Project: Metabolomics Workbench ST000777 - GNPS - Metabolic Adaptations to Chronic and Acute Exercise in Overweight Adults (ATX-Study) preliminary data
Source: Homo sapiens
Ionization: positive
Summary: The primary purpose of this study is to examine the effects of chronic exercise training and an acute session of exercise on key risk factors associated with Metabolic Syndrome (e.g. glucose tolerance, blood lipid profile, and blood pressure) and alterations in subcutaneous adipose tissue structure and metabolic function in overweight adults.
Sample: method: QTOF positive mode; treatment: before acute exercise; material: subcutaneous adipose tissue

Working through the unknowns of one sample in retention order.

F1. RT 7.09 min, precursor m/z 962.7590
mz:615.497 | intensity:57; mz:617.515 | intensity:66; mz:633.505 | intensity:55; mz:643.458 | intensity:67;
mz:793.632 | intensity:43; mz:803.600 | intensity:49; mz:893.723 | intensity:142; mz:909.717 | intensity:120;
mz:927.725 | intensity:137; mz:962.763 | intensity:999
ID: Precursor loses H2O + NH3 to 927.725. No formula scored well. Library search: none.

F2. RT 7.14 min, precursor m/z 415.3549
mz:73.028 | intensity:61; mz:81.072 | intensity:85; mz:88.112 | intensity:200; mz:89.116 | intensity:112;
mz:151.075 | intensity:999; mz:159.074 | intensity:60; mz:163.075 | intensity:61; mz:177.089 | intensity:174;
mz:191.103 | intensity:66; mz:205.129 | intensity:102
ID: Small ions: 88.112 C5H14N+, 73.028 C3H5O2+. No formula scored well. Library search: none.

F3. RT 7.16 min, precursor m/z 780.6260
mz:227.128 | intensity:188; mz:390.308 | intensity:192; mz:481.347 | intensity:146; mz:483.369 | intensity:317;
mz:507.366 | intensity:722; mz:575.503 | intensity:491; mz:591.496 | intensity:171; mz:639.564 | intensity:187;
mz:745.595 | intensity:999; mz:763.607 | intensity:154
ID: Tentative composition C46H86NO8+.
Peaks:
227.128 = C12H19O4+
483.369 = C28H51O6+
507.366 = C30H51O6+
575.503 = C37H67O4+
591.496 = C37H67O5+
745.595 = C46H81O7+ (H2O + NH3 lost)
763.607 = C46H83O8+ (NH3 lost)

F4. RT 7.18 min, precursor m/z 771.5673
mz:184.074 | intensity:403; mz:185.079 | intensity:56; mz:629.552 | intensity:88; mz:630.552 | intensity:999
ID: Ion formula C43H81NO8P+; adduct and structure open. What was isolated is the M+1 isotope of that ion. Confidence 0.94.

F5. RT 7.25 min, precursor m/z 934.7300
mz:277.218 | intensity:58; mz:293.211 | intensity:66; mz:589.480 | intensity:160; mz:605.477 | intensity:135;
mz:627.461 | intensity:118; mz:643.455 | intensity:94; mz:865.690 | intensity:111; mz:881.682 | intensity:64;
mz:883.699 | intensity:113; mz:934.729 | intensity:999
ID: No formula scored well. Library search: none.

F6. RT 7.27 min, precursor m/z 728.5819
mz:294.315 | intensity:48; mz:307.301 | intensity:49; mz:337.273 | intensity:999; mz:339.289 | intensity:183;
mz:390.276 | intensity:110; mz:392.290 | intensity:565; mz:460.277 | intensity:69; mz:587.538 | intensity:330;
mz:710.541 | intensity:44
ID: Ranked ion formulas (unconfirmed): C45H78NO6+ (85% of fragment height). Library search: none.

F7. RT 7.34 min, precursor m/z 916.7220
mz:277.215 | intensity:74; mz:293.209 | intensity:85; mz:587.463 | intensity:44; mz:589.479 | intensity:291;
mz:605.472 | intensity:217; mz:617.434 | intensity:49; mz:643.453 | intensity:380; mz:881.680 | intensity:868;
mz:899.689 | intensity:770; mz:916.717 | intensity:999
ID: Tentative composition C55H98NO9+.

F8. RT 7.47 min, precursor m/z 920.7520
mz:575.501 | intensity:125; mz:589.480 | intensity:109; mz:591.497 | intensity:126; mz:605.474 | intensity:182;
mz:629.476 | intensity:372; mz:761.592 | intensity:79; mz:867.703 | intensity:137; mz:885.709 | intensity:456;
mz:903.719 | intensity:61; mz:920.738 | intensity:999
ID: Tentative composition C55H102NO9+.
